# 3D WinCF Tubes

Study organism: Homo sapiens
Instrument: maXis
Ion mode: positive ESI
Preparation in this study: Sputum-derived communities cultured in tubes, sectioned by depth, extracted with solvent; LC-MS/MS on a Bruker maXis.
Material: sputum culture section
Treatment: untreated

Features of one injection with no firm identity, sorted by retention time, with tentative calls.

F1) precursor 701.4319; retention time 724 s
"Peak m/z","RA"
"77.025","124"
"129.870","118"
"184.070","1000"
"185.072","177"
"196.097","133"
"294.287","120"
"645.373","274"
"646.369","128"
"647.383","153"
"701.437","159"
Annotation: No confident formula. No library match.

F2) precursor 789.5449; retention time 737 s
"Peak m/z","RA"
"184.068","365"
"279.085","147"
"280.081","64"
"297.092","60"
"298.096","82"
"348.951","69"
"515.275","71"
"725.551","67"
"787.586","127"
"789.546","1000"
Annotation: Tentative composition C46H78O8P+. Another ion of the same compound would help confirm this.

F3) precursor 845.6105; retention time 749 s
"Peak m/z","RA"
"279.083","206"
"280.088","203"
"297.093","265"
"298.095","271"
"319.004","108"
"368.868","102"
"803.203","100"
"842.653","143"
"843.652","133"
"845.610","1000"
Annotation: Tentative composition C48H86NaO10+. Another ion of the same compound would help confirm this.

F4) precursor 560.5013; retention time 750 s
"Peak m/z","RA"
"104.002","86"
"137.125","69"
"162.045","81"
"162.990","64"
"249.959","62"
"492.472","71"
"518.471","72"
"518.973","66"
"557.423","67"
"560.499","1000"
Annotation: Tentative composition C34H67NNaO3+. Another ion of the same compound would help confirm this.

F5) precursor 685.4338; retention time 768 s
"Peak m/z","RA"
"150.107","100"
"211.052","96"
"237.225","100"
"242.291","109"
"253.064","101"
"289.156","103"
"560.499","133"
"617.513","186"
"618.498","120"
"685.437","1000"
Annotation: Composition C42H63NaO4P+; not identified further. Another ion of the same compound would help confirm this.

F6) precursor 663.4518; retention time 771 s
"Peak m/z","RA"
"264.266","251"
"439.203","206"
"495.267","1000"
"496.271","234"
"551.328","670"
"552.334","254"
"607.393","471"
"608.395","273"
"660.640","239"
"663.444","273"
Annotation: Ion C42H64O4P+, likely [M+H]+ of C42H63O4P; structure open.

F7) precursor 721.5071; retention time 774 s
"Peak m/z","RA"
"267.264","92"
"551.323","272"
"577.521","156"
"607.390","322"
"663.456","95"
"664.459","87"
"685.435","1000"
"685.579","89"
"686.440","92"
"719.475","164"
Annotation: Tentative composition C44H70N2O4P+. Another ion of the same compound would help confirm this. Much of the strong signal is not assigned to this ion.

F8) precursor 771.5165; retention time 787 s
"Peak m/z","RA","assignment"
"109.073","98",""
"110.068","596",""
"112.088","108",""
"184.069","169",""
"195.001","1000","C3H9NaO6P+"
"196.004","94",""
"228.961","96",""
"339.279","111",""
"363.932","98",""
"577.524","291",""
Annotation: Ion C40H77NaO10P+, likely [M+Na]+ of C40H77O10P; structure open. (p = 0.74)

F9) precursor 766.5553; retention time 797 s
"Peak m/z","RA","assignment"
"109.092","91",""
"184.072","297",""
"185.076","91",""
"187.083","90",""
"313.276","136",""
"577.519","1000","C37H69O4+"
"578.526","390","C33H73NO4P+"
"579.526","109",""
"666.650","86",""
"766.544","86",""
Annotation: Tentative composition C40H81NO10P+. (p = 0.79)
